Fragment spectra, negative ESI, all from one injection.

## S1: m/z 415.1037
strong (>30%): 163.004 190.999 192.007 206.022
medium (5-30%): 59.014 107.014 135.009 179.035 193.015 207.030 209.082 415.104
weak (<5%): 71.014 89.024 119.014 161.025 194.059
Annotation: [M-H]- of C21H20O9; a weak lead is Cleomiscosin C, COc1cc(C2Oc3c(OC)cc4ccc(=O)oc4c3OC2CO)cc(OC)c1O or something close to it. Confidence 0.51. Collision energy 27.5.
Chance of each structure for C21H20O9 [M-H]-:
- Cleomiscosin C, COc1cc(C2Oc3c(OC)cc4ccc(=O)oc4c3OC2CO)cc(OC)c1O: 8%
- Aleuritin, COc1cc(C2Oc3c(OC)cc4oc(=O)ccc4c3OC2CO)cc(OC)c1O: 3%
- not listed: 89%
Fragment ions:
- m/z 59.014 C2H3O2-
- m/z 179.035 C9H7O4-
- m/z 193.015 C9H5O5-
- m/z 206.022 C10H6O5-•
- m/z 207.030 C10H7O5-
- m/z 209.082 C11H13O4-
- m/z 415.104 precursor

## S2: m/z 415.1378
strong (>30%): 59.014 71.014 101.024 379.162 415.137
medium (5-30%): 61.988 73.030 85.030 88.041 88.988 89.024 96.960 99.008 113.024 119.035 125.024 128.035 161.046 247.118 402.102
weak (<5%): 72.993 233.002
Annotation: Tentative composition C16H28ClO10-. Confidence 0.72. Collision energy 27.5.
Fragment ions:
- m/z 59.014 C2H3O2-
- m/z 71.014 C3H3O2-
- m/z 72.993 C2HO3-
- m/z 73.030 C3H5O2-
- m/z 85.030 C4H5O2-
- m/z 88.988 C2HO4-
- m/z 89.024 C3H5O3-
- m/z 99.008 C4H3O3-
- m/z 101.024 C4H5O3-
- m/z 113.024 C5H5O3-
- m/z 119.035 C4H7O4-
- m/z 125.024 C6H5O3-
- m/z 161.046 C6H9O5-
- m/z 247.118 C11H19O6- loss of C5H9ClO4
- m/z 415.137 precursor

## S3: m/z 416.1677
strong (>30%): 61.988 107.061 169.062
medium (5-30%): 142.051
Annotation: Ranked ion formulas (unconfirmed): C17H26N3O9- 0.52; C18H30N3O4S2- 0.30. If C17H26N3O9-: assigned ions: 169.062 C7H9N2O3-, 142.051 C6H8NO3-, 107.061 C6H7N2-. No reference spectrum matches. Collision energy 27.5.

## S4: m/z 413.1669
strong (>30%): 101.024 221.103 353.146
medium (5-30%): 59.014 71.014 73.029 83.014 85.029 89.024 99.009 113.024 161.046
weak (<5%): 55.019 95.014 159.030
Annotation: [M+CH3COO]- of C14H26O10; a weak lead is CCCOC1OC(CO)C(O)C(O)C1OC1OCC(O)C(O)C1O or something close to it. Likely class: Organooxygen compounds. Confidence 0.58. Collision energy 27.5.
Chance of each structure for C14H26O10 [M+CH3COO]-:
- CCCOC1OC(CO)C(O)C(O)C1OC1OCC(O)C(O)C1O: 35%
- CC(C)OC1OC(COC2OCC(O)C(O)C2O)C(O)C(O)C1O: 5%
- CCCOC1OC(COC2OCC(O)C(O)C2O)C(O)C(O)C1O: 5%
- not listed: 55%
Fragment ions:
- m/z 59.014 C2H3O2-
- m/z 71.014 C3H3O2-
- m/z 73.029 C3H5O2-
- m/z 83.014 C4H3O2-
- m/z 85.029 C4H5O2-
- m/z 89.024 C3H5O3-
- m/z 99.009 C4H3O3-
- m/z 101.024 C4H5O3-
- m/z 113.024 C5H5O3-
- m/z 161.046 C6H9O5-
- m/z 221.103 C9H17O6- loss of C7H12O6
- m/z 353.146 C14H25O10- loss of C2H4O2

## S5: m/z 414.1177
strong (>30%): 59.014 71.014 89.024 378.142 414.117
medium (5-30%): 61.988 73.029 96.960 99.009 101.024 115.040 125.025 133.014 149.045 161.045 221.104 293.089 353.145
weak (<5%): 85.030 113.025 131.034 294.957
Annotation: Losses from the precursor: HCl to 378.142. By mass alone: 161.045 C6H9O5-, 149.045 C5H9O5-, 125.025 C6H5O3-, 115.040 C5H7O3-, 113.025 C5H5O3-, 101.024 C4H5O3-, 99.009 C4H3O3-, 89.024 C3H5O3-, 85.030 C4H5O2-, 73.029 C3H5O2-, 71.014 C3H3O2-, 59.014 C2H3O2-. Possible markers: 161.045 (hexose fragment), 89.024 (lactate). No confident formula. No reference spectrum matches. Collision energy 27.5.

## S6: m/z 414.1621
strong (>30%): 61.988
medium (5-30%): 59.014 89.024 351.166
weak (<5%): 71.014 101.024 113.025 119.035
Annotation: Ranked ion formulas (unconfirmed): C15H28NO12- 0.77. If C15H28NO12-: main product ions: 89.024 C3H5O3-, 71.014 C3H3O2-, 59.014 C2H3O2-. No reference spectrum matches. Collision energy 27.5.

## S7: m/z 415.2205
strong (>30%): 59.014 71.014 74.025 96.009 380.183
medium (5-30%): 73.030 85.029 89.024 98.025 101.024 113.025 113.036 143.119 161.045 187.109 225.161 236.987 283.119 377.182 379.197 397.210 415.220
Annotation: Losses from the precursor: H2O to 397.210, H2O + NH3 to 380.183. By mass alone: 161.045 C6H9O5-, 143.119 C7H15N2O-, 113.036 C4H5N2O2-, 113.025 C5H5O3-, 101.024 C4H5O3-, 98.025 C4H4NO2-, 96.009 C4H2NO2-, 89.024 C3H5O3-, 85.029 C4H5O2-, 74.025 C2H4NO2-, 73.030 C3H5O2-, 71.014 C3H3O2-, 59.014 C2H3O2-. Possible markers: 74.025 (glycinate). Ranked ion formulas (unconfirmed): C18H31N4O7- 0.15. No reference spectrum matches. Collision energy 27.5.

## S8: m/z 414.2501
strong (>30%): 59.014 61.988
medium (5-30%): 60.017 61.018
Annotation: By mass alone: 59.014 C2H3O2-. Ranked ion formulas (unconfirmed): C21H36NO7- 0.68. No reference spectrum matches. Collision energy 27.5.

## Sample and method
Source given for the study: Manihot esculenta
Instrument: Q Exactive
Project: Reference metabolome of Manihot esculenta, several tissues, redundant spectra removed
